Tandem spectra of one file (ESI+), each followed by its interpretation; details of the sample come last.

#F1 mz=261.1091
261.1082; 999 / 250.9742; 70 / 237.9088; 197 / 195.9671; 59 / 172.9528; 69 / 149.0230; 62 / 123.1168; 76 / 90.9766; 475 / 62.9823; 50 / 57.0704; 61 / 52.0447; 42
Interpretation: Likely inorganic or metal-containing ion. Estimated probability 0.80. Retention 113 s.

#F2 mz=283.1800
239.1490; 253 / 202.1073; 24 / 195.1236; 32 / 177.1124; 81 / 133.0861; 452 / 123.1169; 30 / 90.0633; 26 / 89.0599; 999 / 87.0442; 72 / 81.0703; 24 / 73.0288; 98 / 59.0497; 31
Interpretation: Low-mass fragments fit 89.0599 C4H9O2+, 73.0288 C3H5O2+. Possible markers: 89.0599 (polyethylene glycol unit). No confident formula. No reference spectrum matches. Retention 119 s.

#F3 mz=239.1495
239.1492; 80 [C10H23O6+ (precursor)] / 195.1232; 266 [C8H19O5+ (C2H4O lost)] / 177.1126; 64 [C8H17O4+ (C2H6O2 lost)] / 164.0789; 50 / 163.0757; 408 / 151.0971; 43 [C6H15O4+ (C4H8O2 lost)] / 149.0601; 69 / 134.0900; 24 / 133.0862; 451 [C6H13O3+] / 107.0703; 21 / 106.0372; 47 / 105.0338; 509 [C7H5O+] / 90.0633; 45 / 89.0599; 999 [C4H9O2+] / 87.0444; 65 [C4H7O2+] / 73.0288; 143 [C3H5O2+] / 59.0497; 294 [C3H7O+]
Interpretation: [M+H]+ of C10H22O6; probably pentaethylene glycol, OCCOCCOCCOCCOCCO or a near isomer. Estimated probability 0.73. Retention 116 s.
Chance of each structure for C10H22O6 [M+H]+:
  pentaethylene glycol, OCCOCCOCCOCCOCCO 0.45
  not listed 0.55

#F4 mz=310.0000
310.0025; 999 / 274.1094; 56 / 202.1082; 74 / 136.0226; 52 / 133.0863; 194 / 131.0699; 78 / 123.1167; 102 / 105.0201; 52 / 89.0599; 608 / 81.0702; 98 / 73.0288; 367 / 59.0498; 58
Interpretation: Low-mass fragments fit 89.0599 C4H9O2+, 81.0702 C6H9+, 73.0288 C3H5O2+, 59.0498 C3H7O+. Possible markers: 89.0599 (polyethylene glycol unit). No confident formula. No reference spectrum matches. Retention 129 s.

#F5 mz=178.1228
178.1229; 999 [C11H16NO+ (precursor)] / 155.9756; 8 / 149.0124; 27 / 146.9616; 9 / 128.9509; 13 / 120.0527; 38 / 119.0493; 409 [C8H7O+ (C3H9N lost)] / 105.0335; 12 / 91.0544; 98 [C7H7+ (C4H9NO lost)] / 73.0288; 70 / 59.0735; 16 / 59.0692; 8 / 58.0657; 186 [C3H8N+]
Interpretation: C11H16NO+; most likely C11H16NO as [M]+. No structure assigned. Estimated probability 0.83. Retention 128 s.
Chance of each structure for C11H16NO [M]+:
  trimethyl(phenacyl)azanium, C[N+](C)(C)CC(=O)c1ccccc1 0.52
  not listed 0.48

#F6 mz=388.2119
382.0462; 36 / 372.2338; 43 / 371.2291; 203 / 255.9861; 34 / 177.1131; 181 / 163.0762; 158 [C10H11O2+] / 134.0900; 44 / 133.0861; 638 / 90.0632; 27 / 89.0599; 999 / 75.1002; 27 / 74.0970; 185 [C4H12N+] / 68.9306; 27 / 68.0905; 29 / 66.0778; 25 / 57.9737; 28
Interpretation: Ion formula probably C22H30NO5+. Estimated probability 0.64. Retention 112 s.

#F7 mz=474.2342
474.2340; 398 [C22H36NO10+ (precursor)] / 286.1285; 45 [C13H20NO6+] / 261.1159; 85 / 260.1129; 659 [C11H18NO6+] / 217.1269; 85 / 216.1236; 999 [C10H18NO4+] / 203.0553; 138 [C8H11O6+] / 176.0916; 44 [C7H14NO4+] / 159.0655; 289 [C7H11O4+] / 159.0288; 23 / 124.1203; 46 / 123.1169; 508 [C9H15+] / 115.0393; 114 [C5H7O3+] / 102.0916; 146 [C5H12NO+] / 99.0441; 96 [C5H7O2+] / 84.0810; 121 [C5H10N+] / 81.0701; 158 [C6H9+]
Interpretation: Ion formula probably C22H36NO10+. Estimated probability 0.70. Retention 121 s.

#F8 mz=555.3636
555.3679; 488 [C29H51N2O8+ (precursor)] / 423.3220; 300 [C24H43N2O4+] / 392.3651; 71 / 341.2453; 75 [C18H33N2O4+] / 307.0078; 57 / 299.2028; 96 / 298.2008; 669 [C16H28NO4+] / 216.1240; 345 [C10H18NO4+] / 202.1071; 99 [C9H16NO4+] / 166.1721; 64 / 166.1593; 392 [C11H20N+] / 159.0658; 80 [C7H11O4+] / 140.1436; 506 [C9H18N+] / 123.1171; 453 [C9H15+] / 110.0968; 56 [C7H12N+] / 100.1333; 61 / 84.0810; 999 [C5H10N+] / 58.0657; 767 [C3H8N+]
Interpretation: C29H51N2O8+; most likely C29H50N2O8 as [M+H]+. No structure assigned. Estimated probability 0.89. Retention 116 s.

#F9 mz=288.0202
288.0202; 31 [C10H11ClN3O3S+ (precursor)] / 158.0070; 194 / 157.0153; 101 / 156.0116; 999 [C6H6NO2S+] / 132.0139; 33 / 110.0602; 22 / 109.0480; 33 / 108.0445; 374 [C6H6NO+] / 92.0496; 229 [C6H6N+] / 68.0499; 27
Interpretation: Tentatively Cc1onc(NS(=O)(=O)c2ccc(N)cc2)c1Cl (C10H10ClN3O3S, [M+H]+). Estimated probability 0.67. Retention 129 s.
Chance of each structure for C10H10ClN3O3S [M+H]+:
  Cc1onc(NS(=O)(=O)c2ccc(N)cc2)c1Cl 0.67
  not listed 0.33

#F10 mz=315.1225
150.0633; 104 / 149.0600; 999 [C9H9O2+ (*CCOC(=O)c1ccccc1)] / 105.0337; 150 [C7H5O+ benzoyl]
Interpretation: Likely Diethylene glycol dibenzoate, O=C(OCCOCCOC(=O)c1ccccc1)c1ccccc1 (C18H18O5, [M+H]+). Estimated probability 0.84. Retention 119 s.
Chance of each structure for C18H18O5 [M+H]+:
  Diethylene glycol dibenzoate, O=C(OCCOCCOC(=O)c1ccccc1)c1ccccc1 0.84
  not listed 0.16

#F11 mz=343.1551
327.1999; 70 / 202.1078; 21 / 177.1129; 22 / 164.0793; 135 / 163.0757; 999 [C10H11O2+] / 143.0942; 37 / 133.0862; 162 / 123.1169; 39 / 106.0369; 55 / 105.0337; 666 [C7H5O+] / 89.0599; 249 / 87.0445; 81 [C4H7O2+]
Interpretation: Tentatively Di(propylene glycol) dibenzoate, CC(COCC(C)OC(=O)c1ccccc1)OC(=O)c1ccccc1 (C20H22O5, [M+H]+). Estimated probability 0.59. Retention 126 s.
Chance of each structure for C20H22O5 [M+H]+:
  Di(propylene glycol) dibenzoate, CC(COCC(C)OC(=O)c1ccccc1)OC(=O)c1ccccc1 0.59
  2-(2-benzoyloxypropoxy)propyl benzoate, CC(COC(=O)c1ccccc1)OCC(C)OC(=O)c1ccccc1 0.11
  3-(3-benzoyloxypropoxy)propyl benzoate, O=C(OCCCOCCCOC(=O)c1ccccc1)c1ccccc1 0.10
  2-(1-benzoyloxypropan-2-yloxy)propyl benzoate, CC(COC(=O)c1ccccc1)OC(C)COC(=O)c1ccccc1 0.09
  not listed 0.11

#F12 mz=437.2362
437.2362; 999 [C18H38NaO10+ (precursor)] / 398.0403; 30 / 328.7759; 25 / 163.0808; 27 / 149.0237; 166 [C8H5O3+] / 89.0599; 31 [C4H9O2+ (*CCOCCO)] / 71.0857; 29 [C5H11+] / 66.0826; 21 / 57.0703; 32 [C4H9+]
Interpretation: Likely Nonaethylene glycol, OCCOCCOCCOCCOCCOCCOCCOCCOCCO (C18H38O10, [M+Na]+). This ion alone may not settle the call. Estimated probability 0.76. Retention 114 s.

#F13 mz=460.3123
330.7014; 56 / 191.0915; 67 [C8H15O5+] / 177.1126; 136 [C8H17O4+] / 147.0658; 62 [C6H11O4+] / 133.0862; 580 [C6H13O3+] / 103.0393; 999 [C4H7O3+] / 89.0598; 633 [C4H9O2+] / 87.0444; 63 [C4H7O2+] / 84.0810; 51 / 64.9779; 87
Interpretation: C20H46NO10+; most likely C20H42O10 as [M+NH4]+. No structure assigned. Likely class: Organooxygen compounds. Estimated probability 0.75. Retention 115 s.
Chance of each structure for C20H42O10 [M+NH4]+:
  PEG-10EO, CCOCCOCCOCCOCCOCCOCCOCCOCCOCCO 0.12
  not listed 0.88

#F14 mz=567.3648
567.3651; 400 [C30H51N2O8+ (precursor)] / 486.2890; 31 / 485.2879; 182 / 375.9388; 35 / 375.2776; 26 / 302.7692; 26 / 228.1237; 100 [C11H18NO4+] / 203.1116; 49 / 202.1075; 999 [C9H16NO4+] / 166.1586; 33 / 145.0498; 31 / 123.1169; 179 [C9H15+] / 97.9402; 20 / 89.9888; 21 / 84.0808; 192 [C5H10N+] / 81.0700; 42 [C6H9+]
Interpretation: C30H51N2O8+; most likely C30H50N2O8 as [M+H]+. No structure assigned. Estimated probability 0.88. Retention 115 s.

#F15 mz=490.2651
490.2658; 516 [C23H40NO10+ (precursor)] / 277.1489; 87 / 276.1444; 577 [C12H22NO6+] / 258.1332; 387 [C12H20NO5+] / 244.1175; 124 [C11H18NO5+] / 216.1237; 999 [C10H18NO4+] / 202.9459; 75 / 159.0656; 242 [C7H11O4+] / 133.0862; 425 [C6H13O3+] / 123.1172; 525 [C9H15+] / 119.0323; 64 / 115.0389; 134 [C5H7O3+] / 102.0915; 119 [C5H12NO+] / 89.0601; 521 [C4H9O2+] / 88.0681; 69 / 87.0443; 67 [C4H7O2+] / 84.0809; 76 [C5H10N+] / 81.0704; 123 [C6H9+]
Interpretation: Ion formula probably C23H40NO10+. Estimated probability 0.82. Retention 124 s.

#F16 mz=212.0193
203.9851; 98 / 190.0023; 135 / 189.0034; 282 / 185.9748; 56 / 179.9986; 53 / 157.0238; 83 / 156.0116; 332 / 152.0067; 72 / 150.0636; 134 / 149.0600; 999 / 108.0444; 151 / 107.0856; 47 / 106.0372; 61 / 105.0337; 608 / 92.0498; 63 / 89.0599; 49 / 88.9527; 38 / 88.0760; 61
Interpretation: No confident formula. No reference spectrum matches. Retention 129 s.

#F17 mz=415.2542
399.1874; 24 / 371.2293; 34 / 235.1168; 25 / 191.0924; 35 / 177.1123; 147 [C8H17O4+ (*CCOCCOCCOCCO)] / 163.0973; 24 / 147.0655; 72 [C6H11O4+] / 133.0861; 509 [C6H13O3+ (*CCOCCOCCO)] / 131.0705; 27 / 107.0701; 23 / 103.0751; 47 [C5H11O2+] / 103.0392; 623 [C4H7O3+] / 90.9768; 28 / 90.0633; 28 / 89.0599; 999 [C4H9O2+ (*CCOCCO)] / 87.0444; 147 [C4H7O2+] / 74.0968; 28 / 73.0289; 37
Interpretation: Likely Nonaethylene glycol, OCCOCCOCCOCCOCCOCCOCCOCCOCCO (C18H38O10, [M+H]+). Estimated probability 0.81. Retention 113 s.
Chance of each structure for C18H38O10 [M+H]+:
  Nonaethylene glycol, OCCOCCOCCOCCOCCOCCOCCOCCOCCO 0.81
  not listed 0.19

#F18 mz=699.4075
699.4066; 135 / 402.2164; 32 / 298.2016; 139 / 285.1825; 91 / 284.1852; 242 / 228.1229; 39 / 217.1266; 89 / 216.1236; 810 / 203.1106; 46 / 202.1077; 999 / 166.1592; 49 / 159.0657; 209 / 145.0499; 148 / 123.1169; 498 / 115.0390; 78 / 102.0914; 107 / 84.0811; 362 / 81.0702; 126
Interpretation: Low-mass fragments fit 123.1169 C9H15+, 115.0390 C5H7O3+, 84.0811 C5H10N+, 81.0702 C6H9+. Possible markers: 84.0811 (lysine or pipecolate immonium). No confident formula. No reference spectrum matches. Retention 122 s.

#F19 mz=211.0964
195.1236; 31 / 175.0968; 34 / 168.0769; 70 / 152.0076; 37 / 150.0636; 113 / 149.0600; 999 [C9H9O2+ (C2H6O2 lost)] / 118.0506; 27 / 106.0371; 46 / 105.0337; 540 [C7H5O+] / 89.0603; 29 / 88.9532; 28 / 87.0443; 79 [C4H7O2+] / 70.0658; 23
Interpretation: [M+H]+ of C11H14O4; a weak lead is 2-(2-Hydroxyethoxy)ethyl benzoate, O=C(OCCOCCO)c1ccccc1 or something close to it. Estimated probability 0.52. Retention 118 s.
Chance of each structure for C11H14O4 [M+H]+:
  2-(2-Hydroxyethoxy)ethyl benzoate, O=C(OCCOCCO)c1ccccc1 0.44
  not listed 0.56

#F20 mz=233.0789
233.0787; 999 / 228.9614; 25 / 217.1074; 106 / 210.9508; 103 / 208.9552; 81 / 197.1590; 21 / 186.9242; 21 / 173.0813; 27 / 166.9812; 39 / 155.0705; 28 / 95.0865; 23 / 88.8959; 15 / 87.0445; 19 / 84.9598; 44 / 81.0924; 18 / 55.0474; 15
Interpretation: Likely inorganic or metal-containing ion. This scan alone may not settle the call. Estimated probability 0.78. Retention 123 s.

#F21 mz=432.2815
415.2541; 142 [C18H39O10+ (NH3 lost)] / 177.1122; 174 [C8H17O4+ (*CCOCCOCCOCCO)] / 133.0861; 512 [C6H13O3+ (*CCOCCOCCO)] / 90.0634; 28 / 89.0599; 999 [C4H9O2+ (*CCOCCO)] / 87.0443; 60 [C4H7O2+]
Interpretation: Likely Nonaethylene glycol, OCCOCCOCCOCCOCCOCCOCCOCCOCCO (C18H38O10, [M+NH4]+). Estimated probability 0.88. Retention 112 s.
Chance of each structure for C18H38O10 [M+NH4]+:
  Nonaethylene glycol, OCCOCCOCCOCCOCCOCCOCCOCCOCCO 0.88
  not listed 0.12

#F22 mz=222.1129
222.1131; 999 [C12H16NO3+ (precursor)] / 199.9971; 146 / 195.1229; 29 / 179.1263; 62 / 178.1230; 469 [C11H16NO+ (CO2 lost)] / 176.9806; 68 / 163.0392; 147 [C9H7O3+ (C3H9N lost)] / 135.0440; 104 [C8H7O2+ (C4H9NO lost)] / 133.0862; 75 / 120.0526; 29 / 119.0856; 75 [C9H11+] / 119.0493; 424 [C8H7O+] / 91.0544; 90 [C7H7+] / 90.9768; 291 / 89.0600; 192 / 73.0288; 343 [C3H5O2+] / 59.0735; 52 / 58.0657; 409 [C3H8N+]
Interpretation: Ion formula probably C12H16NO3+. Estimated probability 0.61. Retention 120 s.

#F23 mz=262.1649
202.1085; 145 [C9H16NO4+ (C3H8O lost)] / 200.1457; 143 / 193.1393; 210 / 145.0498; 171 [C6H9O4+] / 136.0178; 94 / 123.1169; 654 [C9H15+] / 117.1094; 108 / 116.1068; 336 [C6H14NO+] / 103.8873; 102 / 102.0916; 586 [C5H12NO+] / 90.9768; 999 / 87.0445; 978 [C4H7O2+] / 84.9597; 97 / 81.0703; 403 [C6H9+] / 76.0800; 124 / 73.0290; 96 [C3H5O2+] / 57.0705; 151 [C4H9+]
Interpretation: Ion formula probably C12H24NO5+. This scan alone may not settle the call. Estimated probability 0.79. Retention 127 s.

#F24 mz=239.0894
239.0893; 999 [C10H16NaO5+ (precursor)] / 198.9886; 10 / 195.1228; 72 / 177.1124; 6 / 164.0790; 11 / 163.0757; 113 [C10H11O2+ (H5NaO3 lost)] / 151.0964; 12 [C6H15O4+ (C4HNaO lost)] / 149.0598; 14 [C9H9O2+ (CH7NaO3 lost)] / 133.0861; 115 [C6H13O3+] / 107.0702; 6 / 106.0369; 6 / 105.0337; 117 [C7H5O+] / 90.0632; 11 / 89.0599; 279 [C4H9O2+] / 87.0441; 11 / 73.0288; 34 [C3H5O2+] / 59.0497; 56 [C3H7O+]
Interpretation: Tentatively Lactone G (AA-DEG), O=C1CCCCC(=O)OCCOCCO1 (C10H16O5, [M+Na]+). This ion alone may not settle the call. Estimated probability 0.58. Retention 125 s.

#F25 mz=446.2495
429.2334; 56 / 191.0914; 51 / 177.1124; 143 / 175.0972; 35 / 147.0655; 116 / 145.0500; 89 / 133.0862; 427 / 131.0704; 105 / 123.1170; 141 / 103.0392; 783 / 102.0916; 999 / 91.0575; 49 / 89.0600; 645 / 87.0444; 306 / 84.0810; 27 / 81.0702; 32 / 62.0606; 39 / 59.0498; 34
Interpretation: Low-mass fragments fit 123.1170 C9H15+, 103.0392 C4H7O3+, 89.0600 C4H9O2+, 87.0444 C4H7O2+. Possible markers: 89.0600 (polyethylene glycol unit). Candidate ion formulas, none certain: C20H36N3O8+ 0.14. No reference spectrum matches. Retention 115 s.

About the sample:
Acquired on: Q Exactive
Method: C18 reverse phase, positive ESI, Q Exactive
Run type: blank
